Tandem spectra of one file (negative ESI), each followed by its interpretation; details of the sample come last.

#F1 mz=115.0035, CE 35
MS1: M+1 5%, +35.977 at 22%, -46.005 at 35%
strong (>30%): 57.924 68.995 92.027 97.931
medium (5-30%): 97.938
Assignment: Likely inorganic or metal-containing ion. (p = 0.65). tR 65 s.

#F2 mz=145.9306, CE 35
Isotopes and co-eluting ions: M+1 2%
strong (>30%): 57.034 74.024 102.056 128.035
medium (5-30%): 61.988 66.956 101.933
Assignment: Likely inorganic or metal-containing ion. A better scan would help confirm this. (p = 0.78). tR 66 s.

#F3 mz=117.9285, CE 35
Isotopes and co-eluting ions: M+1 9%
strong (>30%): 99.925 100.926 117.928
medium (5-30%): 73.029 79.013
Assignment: Likely inorganic or metal-containing ion. (p = 0.80). tR 68 s.

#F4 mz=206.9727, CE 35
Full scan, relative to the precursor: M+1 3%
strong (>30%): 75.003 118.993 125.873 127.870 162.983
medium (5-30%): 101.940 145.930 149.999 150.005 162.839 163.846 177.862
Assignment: Likely inorganic or metal-containing ion. (p = 0.80). tR 67 s.

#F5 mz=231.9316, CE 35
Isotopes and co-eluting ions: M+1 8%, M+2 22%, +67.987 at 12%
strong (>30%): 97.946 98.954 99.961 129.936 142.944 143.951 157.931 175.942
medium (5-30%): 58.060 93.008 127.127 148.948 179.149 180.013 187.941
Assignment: Likely inorganic or metal-containing ion. (p = 0.80). tR 65 s.

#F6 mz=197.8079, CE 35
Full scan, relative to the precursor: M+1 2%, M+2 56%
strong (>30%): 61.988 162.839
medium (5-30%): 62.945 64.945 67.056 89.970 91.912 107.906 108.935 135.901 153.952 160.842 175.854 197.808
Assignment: Likely inorganic or metal-containing ion. A better scan would help confirm this. (p = 0.72). tR 68 s.

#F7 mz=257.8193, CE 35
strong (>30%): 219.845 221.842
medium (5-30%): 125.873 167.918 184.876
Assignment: Likely inorganic or metal-containing ion. (p = 0.80). tR 64 s.

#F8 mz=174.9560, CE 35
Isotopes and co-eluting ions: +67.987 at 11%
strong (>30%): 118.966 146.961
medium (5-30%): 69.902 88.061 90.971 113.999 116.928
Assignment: Reads as calcium adduct ion (CaC3H3O6-). (p = 0.89). tR 66 s.

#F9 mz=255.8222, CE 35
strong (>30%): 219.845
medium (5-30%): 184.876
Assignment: Likely inorganic or metal-containing ion. (p = 0.80). tR 64 s.

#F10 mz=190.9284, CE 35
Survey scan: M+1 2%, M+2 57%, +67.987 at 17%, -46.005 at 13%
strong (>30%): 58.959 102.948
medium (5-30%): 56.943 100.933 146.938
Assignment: Likely inorganic or metal-containing ion. (p = 0.80). tR 66 s.

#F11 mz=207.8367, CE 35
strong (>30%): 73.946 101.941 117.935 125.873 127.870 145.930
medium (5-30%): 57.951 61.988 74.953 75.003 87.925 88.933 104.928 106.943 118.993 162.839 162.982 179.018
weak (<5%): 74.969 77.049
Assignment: Likely inorganic or metal-containing ion. (p = 0.80) The spectrum may be mixed. tR 68 s.

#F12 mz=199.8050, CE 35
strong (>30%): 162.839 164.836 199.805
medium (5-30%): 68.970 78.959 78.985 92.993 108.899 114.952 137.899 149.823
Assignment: Likely inorganic or metal-containing ion. A better scan would help confirm this. (p = 0.78). tR 65 s.

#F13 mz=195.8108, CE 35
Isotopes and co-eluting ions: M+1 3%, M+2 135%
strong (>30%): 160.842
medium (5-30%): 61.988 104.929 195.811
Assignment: Likely inorganic or metal-containing ion. (p = 0.65). tR 64 s.

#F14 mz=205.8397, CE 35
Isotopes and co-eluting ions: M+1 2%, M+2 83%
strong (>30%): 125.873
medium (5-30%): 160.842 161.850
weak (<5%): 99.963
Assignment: Likely inorganic or metal-containing ion. (p = 0.80). tR 66 s.

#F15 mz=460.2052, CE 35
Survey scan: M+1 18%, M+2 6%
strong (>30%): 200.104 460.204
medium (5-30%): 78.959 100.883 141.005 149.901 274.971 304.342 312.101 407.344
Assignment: The ion is C18H30N5O9-. A better scan would help confirm this. tR 68 s.

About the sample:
Sample origin: Vibrio cholerae
MS platform: Thermo Fusion Orbitrap
Study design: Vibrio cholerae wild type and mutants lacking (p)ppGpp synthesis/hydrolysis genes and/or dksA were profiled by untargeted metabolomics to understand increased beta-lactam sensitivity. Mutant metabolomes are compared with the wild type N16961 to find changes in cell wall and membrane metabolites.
Material: bacterial cells
Method: rp neg
Strain: N16961 background
Sample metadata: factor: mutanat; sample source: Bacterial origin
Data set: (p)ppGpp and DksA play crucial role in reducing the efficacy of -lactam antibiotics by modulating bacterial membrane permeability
